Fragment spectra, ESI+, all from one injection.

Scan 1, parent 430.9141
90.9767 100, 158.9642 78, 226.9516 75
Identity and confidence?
Probably not a sample metabolite as such: salt cluster ion, C6H6O12Na7+. Estimated probability 0.84. Retention time: 484 s.

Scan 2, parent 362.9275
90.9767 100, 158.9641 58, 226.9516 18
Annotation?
Likely inorganic or metal-containing ion. Estimated probability 0.80. Retention time: 484 s.

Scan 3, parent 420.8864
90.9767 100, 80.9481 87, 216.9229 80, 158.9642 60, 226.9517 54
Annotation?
Likely inorganic or metal-containing ion. Estimated probability 0.80. Retention time: 485 s.

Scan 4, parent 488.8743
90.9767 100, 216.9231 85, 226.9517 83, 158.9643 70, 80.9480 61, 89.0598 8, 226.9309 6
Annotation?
Likely inorganic or metal-containing ion. Estimated probability 0.80. Retention time: 485 s.

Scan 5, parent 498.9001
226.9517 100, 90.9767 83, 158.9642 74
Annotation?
Probably not a sample metabolite as such: salt cluster ion, C7H3O10F6Na6+. Estimated probability 0.96. Retention time: 485 s.

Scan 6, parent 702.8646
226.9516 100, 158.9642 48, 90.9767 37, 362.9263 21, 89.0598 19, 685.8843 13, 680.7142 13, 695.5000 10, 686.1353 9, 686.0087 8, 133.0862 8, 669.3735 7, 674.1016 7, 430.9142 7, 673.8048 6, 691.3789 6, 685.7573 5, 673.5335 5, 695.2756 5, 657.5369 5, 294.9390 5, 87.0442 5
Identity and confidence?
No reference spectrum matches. No formula scored well. By mass alone: 133.0862 C6H13O3+, 89.0598 C4H9O2+. Often a marker: 89.0598 (polyethylene glycol unit); isomers are possible. Retention time: 485 s.

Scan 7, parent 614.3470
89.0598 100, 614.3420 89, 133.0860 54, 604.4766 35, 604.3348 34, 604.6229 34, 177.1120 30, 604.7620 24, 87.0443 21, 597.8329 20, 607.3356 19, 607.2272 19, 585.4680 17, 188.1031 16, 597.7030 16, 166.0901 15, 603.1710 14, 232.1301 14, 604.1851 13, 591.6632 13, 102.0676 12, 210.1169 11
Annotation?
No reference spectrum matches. No formula scored well. By mass alone: 133.0860 C6H13O3+, 89.0598 C4H9O2+, 87.0443 C4H7O2+. Often a marker: 133.0860 (polyethylene glycol unit), 89.0598 (polyethylene glycol unit); isomers are possible. Retention time: 486 s.

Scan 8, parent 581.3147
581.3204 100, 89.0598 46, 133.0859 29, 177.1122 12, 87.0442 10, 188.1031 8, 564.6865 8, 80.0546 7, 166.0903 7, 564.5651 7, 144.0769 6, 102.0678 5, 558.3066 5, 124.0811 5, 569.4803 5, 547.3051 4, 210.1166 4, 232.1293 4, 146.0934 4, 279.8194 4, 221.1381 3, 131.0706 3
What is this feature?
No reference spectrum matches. No formula scored well. By mass alone: 144.0769 C5H10N3O2+, 133.0859 C6H13O3+, 131.0706 C6H11O3+, 89.0598 C4H9O2+, 87.0442 C4H7O2+. Often a marker: 133.0859 (polyethylene glycol unit), 89.0598 (polyethylene glycol unit); isomers are possible. Retention time: 486 s.

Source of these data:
Mass spectrometer: Q Exactive
Study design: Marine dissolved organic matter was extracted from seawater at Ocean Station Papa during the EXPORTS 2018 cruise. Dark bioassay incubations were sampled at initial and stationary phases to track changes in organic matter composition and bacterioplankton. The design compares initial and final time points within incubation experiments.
Run type: blank
Project: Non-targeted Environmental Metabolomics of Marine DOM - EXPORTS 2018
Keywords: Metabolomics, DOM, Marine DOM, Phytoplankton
